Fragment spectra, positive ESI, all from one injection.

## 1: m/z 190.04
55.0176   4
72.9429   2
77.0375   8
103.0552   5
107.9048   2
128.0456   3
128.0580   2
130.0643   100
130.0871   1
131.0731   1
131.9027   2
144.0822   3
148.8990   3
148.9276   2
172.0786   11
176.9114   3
Reads as inorganic or metal-containing ion. This scan alone may not settle the call. RT = 514 s

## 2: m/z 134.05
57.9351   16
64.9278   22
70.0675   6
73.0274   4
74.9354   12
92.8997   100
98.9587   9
Reads as inorganic or metal-containing ion. RT = 514 s

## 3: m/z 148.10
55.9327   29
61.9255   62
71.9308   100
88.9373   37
Reads as inorganic or metal-containing ion. This scan alone may not settle the call. RT = 514 s

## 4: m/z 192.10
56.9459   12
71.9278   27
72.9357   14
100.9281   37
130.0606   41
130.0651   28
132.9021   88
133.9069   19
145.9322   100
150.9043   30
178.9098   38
Reads as inorganic or metal-containing ion. This scan alone may not settle the call. RT = 514 s

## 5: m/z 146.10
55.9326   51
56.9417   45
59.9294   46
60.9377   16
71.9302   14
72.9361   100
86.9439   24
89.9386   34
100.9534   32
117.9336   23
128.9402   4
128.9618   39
Reads as inorganic or metal-containing ion. RT = 514 s

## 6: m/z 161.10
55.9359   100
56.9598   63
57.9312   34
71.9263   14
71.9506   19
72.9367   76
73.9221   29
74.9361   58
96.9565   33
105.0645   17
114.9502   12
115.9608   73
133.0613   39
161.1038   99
Reads as inorganic or metal-containing ion. This scan alone may not settle the call. RT = 515 s

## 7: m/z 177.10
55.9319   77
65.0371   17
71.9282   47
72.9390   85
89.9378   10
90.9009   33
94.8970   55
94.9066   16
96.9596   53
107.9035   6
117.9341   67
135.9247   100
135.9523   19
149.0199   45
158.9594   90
Reads as inorganic or metal-containing ion. This scan alone may not settle the call. RT = 515 s

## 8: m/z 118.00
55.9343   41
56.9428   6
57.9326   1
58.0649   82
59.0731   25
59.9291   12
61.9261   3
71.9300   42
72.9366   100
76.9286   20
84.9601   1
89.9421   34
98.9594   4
Reads as inorganic or metal-containing ion. RT = 515 s

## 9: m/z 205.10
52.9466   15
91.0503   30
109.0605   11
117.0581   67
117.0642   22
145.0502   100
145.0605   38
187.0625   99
Reads as inorganic or metal-containing ion. This scan alone may not settle the call. RT = 515 s

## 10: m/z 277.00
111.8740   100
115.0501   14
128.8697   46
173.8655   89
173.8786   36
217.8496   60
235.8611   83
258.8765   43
Reads as inorganic or metal-containing ion. This scan alone may not settle the call. RT = 515 s

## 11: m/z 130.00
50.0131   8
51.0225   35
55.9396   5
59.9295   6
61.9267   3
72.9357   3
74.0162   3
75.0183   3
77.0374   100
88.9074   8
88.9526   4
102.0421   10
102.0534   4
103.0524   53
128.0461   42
Reads as inorganic or metal-containing ion. This scan alone may not settle the call. RT = 515 s

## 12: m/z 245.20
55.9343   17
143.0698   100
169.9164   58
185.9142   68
Reads as inorganic or metal-containing ion. This scan alone may not settle the call. RT = 515 s

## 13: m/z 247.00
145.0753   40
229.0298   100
Reads as inorganic or metal-containing ion. This scan alone may not settle the call. RT = 516 s

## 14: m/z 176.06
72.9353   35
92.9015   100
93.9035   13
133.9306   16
Reads as inorganic or metal-containing ion. This scan alone may not settle the call. RT = 516 s

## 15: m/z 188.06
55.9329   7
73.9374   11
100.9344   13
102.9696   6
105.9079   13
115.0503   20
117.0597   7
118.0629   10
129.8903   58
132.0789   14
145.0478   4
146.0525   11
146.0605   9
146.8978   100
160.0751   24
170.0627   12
Reads as inorganic or metal-containing ion. This scan alone may not settle the call. RT = 516 s

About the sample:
MS platform: ABI Sciex 5600 TripleTOF
Run type: standard
This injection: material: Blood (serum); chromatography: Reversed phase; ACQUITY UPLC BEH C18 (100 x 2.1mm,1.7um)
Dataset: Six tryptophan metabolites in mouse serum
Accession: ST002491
